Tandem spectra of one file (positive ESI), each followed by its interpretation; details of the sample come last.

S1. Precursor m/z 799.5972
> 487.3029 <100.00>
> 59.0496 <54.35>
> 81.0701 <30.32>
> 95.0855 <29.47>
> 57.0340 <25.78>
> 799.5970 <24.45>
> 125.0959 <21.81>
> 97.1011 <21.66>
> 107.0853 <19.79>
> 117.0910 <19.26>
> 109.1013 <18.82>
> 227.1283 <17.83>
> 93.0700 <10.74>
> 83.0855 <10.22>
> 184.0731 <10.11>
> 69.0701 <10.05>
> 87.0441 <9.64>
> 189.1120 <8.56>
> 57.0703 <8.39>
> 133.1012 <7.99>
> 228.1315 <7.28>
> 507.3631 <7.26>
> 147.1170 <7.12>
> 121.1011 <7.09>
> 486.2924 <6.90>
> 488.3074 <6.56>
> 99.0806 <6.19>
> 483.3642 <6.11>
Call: By mass alone: 109.1013 C8H13+, 107.0853 C8H11+, 97.1011 C7H13+, 95.0855 C7H11+, 93.0700 C7H9+, 87.0441 C4H7O2+, 83.0855 C6H11+, 81.0701 C6H9+, 69.0701 C5H9+, 59.0496 C3H7O+, 57.0703 C4H9+, 57.0340 C3H5O+. Elutes at 7.6 min.

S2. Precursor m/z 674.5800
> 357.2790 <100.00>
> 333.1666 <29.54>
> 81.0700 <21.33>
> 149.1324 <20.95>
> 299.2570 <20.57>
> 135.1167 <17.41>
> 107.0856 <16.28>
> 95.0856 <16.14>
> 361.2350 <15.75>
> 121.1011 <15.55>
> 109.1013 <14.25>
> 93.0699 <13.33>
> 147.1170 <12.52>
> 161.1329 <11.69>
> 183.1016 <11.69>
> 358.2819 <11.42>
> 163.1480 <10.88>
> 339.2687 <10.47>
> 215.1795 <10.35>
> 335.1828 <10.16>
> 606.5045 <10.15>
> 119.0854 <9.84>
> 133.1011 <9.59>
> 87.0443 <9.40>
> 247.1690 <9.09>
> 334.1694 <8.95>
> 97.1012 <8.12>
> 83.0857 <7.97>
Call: By mass alone: 163.1480 C12H19+, 161.1329 C12H17+, 149.1324 C11H17+, 119.0854 C9H11+, 109.1013 C8H13+, 107.0856 C8H11+, 97.1012 C7H13+, 95.0856 C7H11+, 93.0699 C7H9+, 87.0443 C4H7O2+, 83.0857 C6H11+, 81.0700 C6H9+. Elutes at 7.5 min.

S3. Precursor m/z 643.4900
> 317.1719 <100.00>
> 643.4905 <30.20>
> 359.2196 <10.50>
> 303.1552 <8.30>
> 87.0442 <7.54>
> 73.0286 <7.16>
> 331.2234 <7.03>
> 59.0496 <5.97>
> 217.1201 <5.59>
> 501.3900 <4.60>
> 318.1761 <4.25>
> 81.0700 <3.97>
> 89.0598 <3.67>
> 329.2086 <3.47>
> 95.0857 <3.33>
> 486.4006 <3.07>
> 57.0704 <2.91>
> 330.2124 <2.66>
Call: By mass alone: 87.0442 C4H7O2+, 73.0286 C3H5O2+, 59.0496 C3H7O+. Elutes at 7.5 min.

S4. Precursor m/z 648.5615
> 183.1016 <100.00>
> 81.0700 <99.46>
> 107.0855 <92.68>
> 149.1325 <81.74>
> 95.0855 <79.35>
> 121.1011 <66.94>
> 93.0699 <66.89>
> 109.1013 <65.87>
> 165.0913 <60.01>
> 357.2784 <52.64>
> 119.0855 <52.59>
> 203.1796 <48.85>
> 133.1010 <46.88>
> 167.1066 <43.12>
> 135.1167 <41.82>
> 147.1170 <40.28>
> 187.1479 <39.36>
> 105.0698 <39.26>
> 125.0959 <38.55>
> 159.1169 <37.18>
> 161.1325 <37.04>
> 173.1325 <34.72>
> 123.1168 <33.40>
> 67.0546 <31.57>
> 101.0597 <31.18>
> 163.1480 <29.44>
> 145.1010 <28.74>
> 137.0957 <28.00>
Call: By mass alone: 173.1325 C13H17+, 163.1480 C12H19+, 161.1325 C12H17+, 159.1169 C12H15+, 149.1325 C11H17+, 123.1168 C9H15+, 119.0855 C9H11+, 109.1013 C8H13+, 107.0855 C8H11+, 105.0698 C8H9+, 95.0855 C7H11+, 93.0699 C7H9+, 81.0700 C6H9+, 67.0546 C5H7+. Elutes at 7.4 min.

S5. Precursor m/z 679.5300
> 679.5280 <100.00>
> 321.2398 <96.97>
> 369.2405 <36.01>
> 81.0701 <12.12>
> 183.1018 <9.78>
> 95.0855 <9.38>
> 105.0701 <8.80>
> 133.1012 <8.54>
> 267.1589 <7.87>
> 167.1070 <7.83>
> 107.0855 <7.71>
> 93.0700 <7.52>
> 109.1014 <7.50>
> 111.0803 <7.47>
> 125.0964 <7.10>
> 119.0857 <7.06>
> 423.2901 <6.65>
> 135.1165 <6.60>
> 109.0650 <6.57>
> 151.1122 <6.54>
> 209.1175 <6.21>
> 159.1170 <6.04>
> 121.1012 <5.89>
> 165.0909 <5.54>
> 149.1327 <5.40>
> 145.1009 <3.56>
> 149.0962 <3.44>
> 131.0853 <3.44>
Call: By mass alone: 159.1170 C12H15+, 151.1122 C10H15O+, 149.1327 C11H17+, 119.0857 C9H11+, 109.1014 C8H13+, 107.0855 C8H11+, 105.0701 C8H9+, 95.0855 C7H11+, 93.0700 C7H9+, 81.0701 C6H9+. Elutes at 7.4 min.

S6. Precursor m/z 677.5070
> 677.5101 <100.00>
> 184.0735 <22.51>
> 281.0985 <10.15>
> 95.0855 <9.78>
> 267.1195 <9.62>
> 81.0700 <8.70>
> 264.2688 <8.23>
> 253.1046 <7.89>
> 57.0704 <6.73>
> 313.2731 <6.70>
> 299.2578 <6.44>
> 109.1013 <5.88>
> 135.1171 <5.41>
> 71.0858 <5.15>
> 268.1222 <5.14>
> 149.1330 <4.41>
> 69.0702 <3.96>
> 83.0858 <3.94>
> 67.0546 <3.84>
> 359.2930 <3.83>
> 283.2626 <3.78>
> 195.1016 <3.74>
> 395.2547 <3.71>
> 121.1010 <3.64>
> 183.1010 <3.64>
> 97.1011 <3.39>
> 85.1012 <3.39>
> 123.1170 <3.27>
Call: By mass alone: 149.1330 C11H17+, 123.1170 C9H15+, 109.1013 C8H13+, 97.1011 C7H13+, 95.0855 C7H11+, 85.1012 C6H13+, 83.0858 C6H11+, 81.0700 C6H9+, 71.0858 C5H11+, 69.0702 C5H9+, 67.0546 C5H7+, 57.0704 C4H9+. Elutes at 7.7 min.

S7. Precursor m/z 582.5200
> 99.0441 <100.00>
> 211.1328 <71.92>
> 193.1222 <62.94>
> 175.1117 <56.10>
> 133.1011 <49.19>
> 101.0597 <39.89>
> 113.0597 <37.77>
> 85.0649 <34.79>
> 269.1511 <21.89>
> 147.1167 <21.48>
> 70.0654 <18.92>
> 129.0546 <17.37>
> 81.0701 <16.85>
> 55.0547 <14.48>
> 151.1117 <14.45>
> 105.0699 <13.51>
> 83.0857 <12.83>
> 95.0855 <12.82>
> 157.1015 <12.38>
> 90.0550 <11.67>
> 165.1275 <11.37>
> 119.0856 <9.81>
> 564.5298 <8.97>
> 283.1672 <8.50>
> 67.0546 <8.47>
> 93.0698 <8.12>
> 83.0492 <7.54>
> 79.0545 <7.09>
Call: Candidate ion formulas, none certain: C34H68N3O4+ (100% of fragment height). By mass alone: 157.1015 C12H13+, 119.0856 C9H11+, 105.0699 C8H9+, 95.0855 C7H11+, 93.0698 C7H9+, 90.0550 C3H8NO2+, 83.0857 C6H11+, 81.0701 C6H9+, 79.0545 C6H7+, 70.0654 C4H8N+, 67.0546 C5H7+, 55.0547 C4H7+. Often a marker: 70.0654 (proline immonium); isomers are possible. Elutes at 7.5 min.

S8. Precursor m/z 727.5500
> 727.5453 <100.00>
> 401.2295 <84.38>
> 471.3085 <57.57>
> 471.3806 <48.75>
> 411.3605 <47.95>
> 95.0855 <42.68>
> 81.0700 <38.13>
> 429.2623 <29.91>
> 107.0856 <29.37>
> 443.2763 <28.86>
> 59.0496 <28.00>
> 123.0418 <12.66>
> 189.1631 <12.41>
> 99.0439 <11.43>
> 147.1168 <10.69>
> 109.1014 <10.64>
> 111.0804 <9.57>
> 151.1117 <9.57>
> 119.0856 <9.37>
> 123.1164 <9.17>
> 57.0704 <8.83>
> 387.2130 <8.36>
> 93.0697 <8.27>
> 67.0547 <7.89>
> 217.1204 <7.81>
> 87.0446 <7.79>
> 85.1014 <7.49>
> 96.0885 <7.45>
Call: By mass alone: 123.1164 C9H15+, 119.0856 C9H11+, 109.1014 C8H13+, 107.0856 C8H11+, 95.0855 C7H11+, 93.0697 C7H9+, 87.0446 C4H7O2+, 85.1014 C6H13+, 81.0700 C6H9+, 67.0547 C5H7+, 59.0496 C3H7O+, 57.0704 C4H9+. Elutes at 7.6 min.

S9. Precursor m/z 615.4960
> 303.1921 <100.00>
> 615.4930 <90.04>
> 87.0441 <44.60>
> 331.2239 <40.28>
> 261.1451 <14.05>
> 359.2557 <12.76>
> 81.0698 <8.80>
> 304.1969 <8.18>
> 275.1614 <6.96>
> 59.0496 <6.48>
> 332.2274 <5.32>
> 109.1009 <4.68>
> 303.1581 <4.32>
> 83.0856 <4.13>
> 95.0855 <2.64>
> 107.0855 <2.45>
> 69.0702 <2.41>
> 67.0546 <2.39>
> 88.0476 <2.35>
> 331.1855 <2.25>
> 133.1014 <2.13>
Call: Tentative composition C37H68NaO5+. Another ion of the same compound would help confirm this. Elutes at 7.6 min.
Fragment ions: m/z 59.0496 C3H7O+; m/z 81.0698 C6H9+; m/z 83.0856 C6H11+; m/z 87.0441 C4H7O2+; m/z 109.1009 C8H13+; m/z 261.1451 C14H22NaO3+; m/z 275.1614 C15H24NaO3+; m/z 303.1921 C17H28NaO3+; m/z 331.2239 C19H32NaO3+; m/z 359.2557 C21H36NaO3+; m/z 615.4930 precursor

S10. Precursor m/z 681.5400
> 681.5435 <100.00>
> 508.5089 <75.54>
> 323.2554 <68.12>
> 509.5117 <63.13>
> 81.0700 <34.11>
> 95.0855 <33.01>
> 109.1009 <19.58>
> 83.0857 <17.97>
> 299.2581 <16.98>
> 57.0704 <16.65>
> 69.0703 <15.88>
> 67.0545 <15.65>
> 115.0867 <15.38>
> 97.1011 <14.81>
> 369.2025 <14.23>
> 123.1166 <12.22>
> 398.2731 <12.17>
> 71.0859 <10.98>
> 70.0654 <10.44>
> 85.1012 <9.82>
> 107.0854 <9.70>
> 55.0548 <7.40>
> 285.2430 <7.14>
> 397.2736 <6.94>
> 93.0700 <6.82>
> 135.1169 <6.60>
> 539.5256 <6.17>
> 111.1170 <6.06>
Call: Candidate ion formulas, none certain: C39H73N2O7+ (96% of fragment height). By mass alone: 123.1166 C9H15+, 115.0867 C5H11N2O+, 111.1170 C8H15+, 109.1009 C8H13+, 107.0854 C8H11+, 97.1011 C7H13+, 95.0855 C7H11+, 93.0700 C7H9+, 85.1012 C6H13+, 83.0857 C6H11+, 81.0700 C6H9+, 71.0859 C5H11+, 70.0654 C4H8N+, 69.0703 C5H9+, 67.0545 C5H7+, 57.0704 C4H9+, 55.0548 C4H7+. Elutes at 7.7 min.

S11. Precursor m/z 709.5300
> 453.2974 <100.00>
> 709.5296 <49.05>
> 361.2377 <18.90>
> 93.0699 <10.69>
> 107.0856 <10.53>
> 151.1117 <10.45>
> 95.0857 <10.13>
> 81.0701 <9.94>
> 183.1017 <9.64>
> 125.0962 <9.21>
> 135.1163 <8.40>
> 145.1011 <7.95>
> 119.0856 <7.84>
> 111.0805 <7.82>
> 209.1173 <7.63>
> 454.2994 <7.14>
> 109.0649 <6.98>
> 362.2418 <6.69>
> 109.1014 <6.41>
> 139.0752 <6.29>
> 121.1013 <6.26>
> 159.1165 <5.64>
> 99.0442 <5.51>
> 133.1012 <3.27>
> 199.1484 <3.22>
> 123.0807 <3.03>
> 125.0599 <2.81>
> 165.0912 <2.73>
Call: Candidate ion formulas, none certain: C43H75NaO4P+ (100% of fragment height). By mass alone: 159.1165 C12H15+, 119.0856 C9H11+, 109.1014 C8H13+, 107.0856 C8H11+, 95.0857 C7H11+, 93.0699 C7H9+, 81.0701 C6H9+. Elutes at 7.5 min.

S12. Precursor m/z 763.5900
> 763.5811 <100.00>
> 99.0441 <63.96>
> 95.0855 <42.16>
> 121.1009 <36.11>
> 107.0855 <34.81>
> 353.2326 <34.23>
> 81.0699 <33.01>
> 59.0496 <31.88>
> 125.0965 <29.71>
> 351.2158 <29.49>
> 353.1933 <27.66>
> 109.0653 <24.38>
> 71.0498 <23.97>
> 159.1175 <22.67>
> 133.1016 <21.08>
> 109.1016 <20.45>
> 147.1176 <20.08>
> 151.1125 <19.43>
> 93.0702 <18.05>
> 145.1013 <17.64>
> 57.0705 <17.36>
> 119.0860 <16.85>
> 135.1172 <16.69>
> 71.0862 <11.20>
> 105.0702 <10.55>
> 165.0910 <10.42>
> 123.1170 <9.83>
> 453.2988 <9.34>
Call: By mass alone: 159.1175 C12H15+, 151.1125 C10H15O+, 123.1170 C9H15+, 119.0860 C9H11+, 109.1016 C8H13+, 109.0653 C7H9O+, 107.0855 C8H11+, 105.0702 C8H9+, 95.0855 C7H11+, 93.0702 C7H9+, 81.0699 C6H9+, 71.0862 C5H11+, 71.0498 C4H7O+, 59.0496 C3H7O+, 57.0705 C4H9+. Elutes at 7.5 min.

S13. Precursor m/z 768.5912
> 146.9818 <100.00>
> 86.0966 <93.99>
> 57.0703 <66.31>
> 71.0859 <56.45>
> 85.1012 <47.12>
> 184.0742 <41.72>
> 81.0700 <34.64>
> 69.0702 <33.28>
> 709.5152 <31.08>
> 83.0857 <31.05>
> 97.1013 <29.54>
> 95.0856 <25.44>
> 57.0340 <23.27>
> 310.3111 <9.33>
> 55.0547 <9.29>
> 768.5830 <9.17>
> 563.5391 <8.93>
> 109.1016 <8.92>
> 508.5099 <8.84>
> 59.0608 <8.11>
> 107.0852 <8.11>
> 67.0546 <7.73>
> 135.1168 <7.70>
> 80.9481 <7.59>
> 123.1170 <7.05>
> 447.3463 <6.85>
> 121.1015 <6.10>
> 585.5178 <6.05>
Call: Tentative composition C42H84NNaO7P+. Class: Glycerophospholipids. Elutes at 7.7 min.
Fragment ions: m/z 55.0547 C4H7+; m/z 57.0340 C3H5O+; m/z 57.0703 C4H9+; m/z 67.0546 C5H7+; m/z 69.0702 C5H9+; m/z 71.0859 C5H11+; m/z 81.0700 C6H9+; m/z 83.0857 C6H11+; m/z 85.1012 C6H13+; m/z 86.0966 C5H12N+; m/z 95.0856 C7H11+; m/z 97.1013 C7H13+; m/z 107.0852 C8H11+; m/z 109.1016 C8H13+; m/z 123.1170 C9H15+; m/z 146.9818 C2H5NaO4P+; m/z 310.3111 C20H40NO+; m/z 447.3463 C26H48NaO4+; m/z 508.5099 C33H66NO2+; m/z 709.5152 C39H75NaO7P+ (C3H9N lost); m/z 768.5830 precursor

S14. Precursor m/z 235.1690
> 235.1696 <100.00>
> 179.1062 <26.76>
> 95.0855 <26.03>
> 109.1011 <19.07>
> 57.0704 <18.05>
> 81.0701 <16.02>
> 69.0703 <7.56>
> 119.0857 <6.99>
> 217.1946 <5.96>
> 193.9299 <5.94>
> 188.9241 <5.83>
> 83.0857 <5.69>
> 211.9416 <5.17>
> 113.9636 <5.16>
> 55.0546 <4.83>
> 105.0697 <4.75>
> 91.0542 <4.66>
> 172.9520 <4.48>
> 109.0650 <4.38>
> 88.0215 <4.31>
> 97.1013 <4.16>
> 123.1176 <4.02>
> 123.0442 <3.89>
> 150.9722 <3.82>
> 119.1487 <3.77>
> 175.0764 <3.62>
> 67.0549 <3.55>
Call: Ion C15H23O2+, likely [M+H]+ of C15H22O2; structure open. Elutes at 9.0 min.
Fragment ions: m/z 55.0546 C4H7+ (C11H16O2 lost); m/z 57.0704 C4H9+ (C11H14O2 lost); m/z 67.0549 C5H7+ (C10H16O2 lost); m/z 69.0703 C5H9+ (C10H14O2 lost); m/z 81.0701 C6H9+ (C9H14O2 lost); m/z 83.0857 C6H11+ (C9H12O2 lost); m/z 91.0542 C7H7+ (C8H16O2 lost); m/z 95.0855 C7H11+ (C8H12O2 lost); m/z 97.1013 C7H13+ (C8H10O2 lost); m/z 105.0697 C8H9+ (C7H14O2 lost); m/z 109.0650 C7H9O+ (C8H14O lost); m/z 109.1011 C8H13+ (C7H10O2 lost); m/z 119.0857 C9H11+ (C6H12O2 lost); m/z 123.0442 C7H7O2+ (C8H16 lost); m/z 123.1176 C9H15+ (C6H8O2 lost); m/z 179.1062 C11H15O2+ (C4H8 lost); m/z 235.1696 precursor

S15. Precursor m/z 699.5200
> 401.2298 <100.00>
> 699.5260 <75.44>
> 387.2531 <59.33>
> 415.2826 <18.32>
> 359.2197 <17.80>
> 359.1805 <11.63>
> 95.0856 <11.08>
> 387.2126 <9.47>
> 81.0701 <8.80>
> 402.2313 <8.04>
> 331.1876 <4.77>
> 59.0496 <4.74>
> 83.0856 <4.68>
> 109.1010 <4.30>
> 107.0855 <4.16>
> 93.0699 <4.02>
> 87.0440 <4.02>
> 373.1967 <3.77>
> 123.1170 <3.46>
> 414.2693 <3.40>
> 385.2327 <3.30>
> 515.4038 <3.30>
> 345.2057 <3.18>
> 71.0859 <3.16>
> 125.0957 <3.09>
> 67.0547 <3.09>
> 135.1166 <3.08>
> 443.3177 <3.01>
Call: By mass alone: 95.0856 C7H11+, 81.0701 C6H9+. Elutes at 7.6 min.

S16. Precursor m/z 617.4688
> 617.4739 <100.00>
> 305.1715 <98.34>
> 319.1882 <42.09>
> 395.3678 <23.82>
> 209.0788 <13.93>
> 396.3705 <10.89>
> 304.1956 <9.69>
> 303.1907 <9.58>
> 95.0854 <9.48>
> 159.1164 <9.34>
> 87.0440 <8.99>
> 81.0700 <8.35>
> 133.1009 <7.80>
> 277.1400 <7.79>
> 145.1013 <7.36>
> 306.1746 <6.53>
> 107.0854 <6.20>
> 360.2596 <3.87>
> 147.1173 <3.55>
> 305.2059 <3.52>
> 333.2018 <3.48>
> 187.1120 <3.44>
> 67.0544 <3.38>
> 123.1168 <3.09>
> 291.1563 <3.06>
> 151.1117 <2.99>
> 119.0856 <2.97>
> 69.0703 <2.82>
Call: By mass alone: 159.1164 C12H15+, 107.0854 C8H11+, 95.0854 C7H11+, 87.0440 C4H7O2+, 81.0700 C6H9+. Elutes at 7.5 min.

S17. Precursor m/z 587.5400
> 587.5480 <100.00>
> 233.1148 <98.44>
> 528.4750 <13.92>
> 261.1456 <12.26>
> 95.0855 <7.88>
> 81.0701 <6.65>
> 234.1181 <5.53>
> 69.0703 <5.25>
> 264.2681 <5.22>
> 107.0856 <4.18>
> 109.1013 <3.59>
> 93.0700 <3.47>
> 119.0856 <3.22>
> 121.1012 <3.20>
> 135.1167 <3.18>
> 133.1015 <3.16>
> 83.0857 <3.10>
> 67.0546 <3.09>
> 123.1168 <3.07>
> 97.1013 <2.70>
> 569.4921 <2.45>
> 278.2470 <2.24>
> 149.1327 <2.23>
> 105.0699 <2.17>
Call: By mass alone: 95.0855 C7H11+, 81.0701 C6H9+, 69.0703 C5H9+. Elutes at 7.5 min.

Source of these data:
Organism or sample type: Homo sapiens
Acquired on: Q Exactive
Study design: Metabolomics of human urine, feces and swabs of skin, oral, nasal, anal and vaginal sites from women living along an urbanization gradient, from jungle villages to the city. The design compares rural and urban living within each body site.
Extract: ethanol-water (9:1)
Method: C18 positive ESI, Q Exactive
Material: feces
Clinical group: healthy
Title: Amerindians UrbanizationGradient
Accession: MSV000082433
